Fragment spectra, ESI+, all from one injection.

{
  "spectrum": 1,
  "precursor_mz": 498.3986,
  "peaks": {"109.1016": [81, "C8H13+"],"149.1331": 515,"150.1357": 69,"159.1172": [61, "C12H15+"],"177.1279": [214, "C12H17O+"],"195.1386": [999, "C12H19O2+"],"196.1415": 156,"259.2433": 79,"269.2267": [153, "C20H29+"],"287.2372": [205, "C20H31O+"]}
}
Tentative composition C32H52NO3+. This ion alone may not settle the call. RT 933 s.

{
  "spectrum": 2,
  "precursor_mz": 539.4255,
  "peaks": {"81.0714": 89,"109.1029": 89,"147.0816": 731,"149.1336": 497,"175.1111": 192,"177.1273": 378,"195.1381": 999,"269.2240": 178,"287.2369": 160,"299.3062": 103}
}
No formula scored well. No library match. RT 936 s.

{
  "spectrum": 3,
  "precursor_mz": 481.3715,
  "peaks": {"109.1021": [309, "C8H13+"],"149.1327": 844,"177.1278": [611, "C12H17O+"],"195.1382": [999, "C12H19O2+"],"279.1962": [429, "C17H27O3+"],"287.2362": [450, "C20H31O+"],"317.2098": [292, "C20H29O3+"],"393.3512": [361, "C29H45+ (loss of C3H4O3)"],"423.3625": [275, "C30H47O+ (loss of C2H2O2)"],"481.3692": [443, "C32H49O3+ (precursor)"]}
}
Tentative composition C32H49O3+. RT 936 s.

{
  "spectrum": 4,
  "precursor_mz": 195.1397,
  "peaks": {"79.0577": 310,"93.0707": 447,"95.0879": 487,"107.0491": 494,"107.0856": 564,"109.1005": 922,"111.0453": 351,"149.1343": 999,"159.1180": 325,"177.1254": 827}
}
The ion is C12H19O2+. A better scan would help confirm this. RT 938 s.

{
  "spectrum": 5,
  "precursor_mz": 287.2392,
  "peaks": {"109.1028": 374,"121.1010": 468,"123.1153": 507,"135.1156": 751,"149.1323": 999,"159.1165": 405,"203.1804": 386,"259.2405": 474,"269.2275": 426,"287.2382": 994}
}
The ion is C20H31O+. RT 938 s.

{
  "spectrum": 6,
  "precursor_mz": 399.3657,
  "peaks": {"107.0513": 111,"121.1011": 121,"147.1166": 144,"161.1319": [110, "C12H17+"],"177.1281": [279, "C12H17O+"],"203.1805": 462,"273.2204": [208, "C19H29O+"],"381.3520": [349, "C28H45+ (loss of H2O)"],"397.3114": 193,"399.3622": [999, "C28H47O+ (precursor)"]}
}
C28H47O+; most likely C28H46O as [M+H]+. No structure assigned. Class: Steroids and steroid derivatives. RT 939 s.
Structure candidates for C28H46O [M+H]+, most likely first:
  22-Dihydroergocalciferol, C=C1CCC(O)CC1=CC=C1CCCC2(C)C1CCC2C(C)CCC(C)C(C)C 0.21
  ergost-7-en-3-one, CC(C)C(C)CCC(C)C1CCC2C3=CCC4CC(=O)CCC4(C)C3CCC21C 0.13
  CCC(C)CCCC(C)C1CCC2C3=CCC4CC(=O)CCC4(C)C3CCC21C 0.04
  other 0.62

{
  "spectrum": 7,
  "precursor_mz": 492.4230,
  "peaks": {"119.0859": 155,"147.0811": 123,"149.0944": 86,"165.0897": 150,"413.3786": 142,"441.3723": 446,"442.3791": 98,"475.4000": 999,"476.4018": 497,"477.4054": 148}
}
Small ions: 119.0859 C9H11+. No formula scored well. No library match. RT 941 s.

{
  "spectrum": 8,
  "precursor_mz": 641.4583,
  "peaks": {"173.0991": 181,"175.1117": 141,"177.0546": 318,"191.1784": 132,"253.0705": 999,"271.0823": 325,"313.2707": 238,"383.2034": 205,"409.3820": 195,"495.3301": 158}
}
No formula scored well. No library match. RT 941 s.

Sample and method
Species: Euphorbia hyssopifolia
Acquired on: Maxis II q-TOF
Preparation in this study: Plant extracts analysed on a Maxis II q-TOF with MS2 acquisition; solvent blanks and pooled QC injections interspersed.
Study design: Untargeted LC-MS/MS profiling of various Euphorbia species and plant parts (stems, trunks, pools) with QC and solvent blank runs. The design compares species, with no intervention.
Sample metadata: material: stem
Dataset: Various plant parts
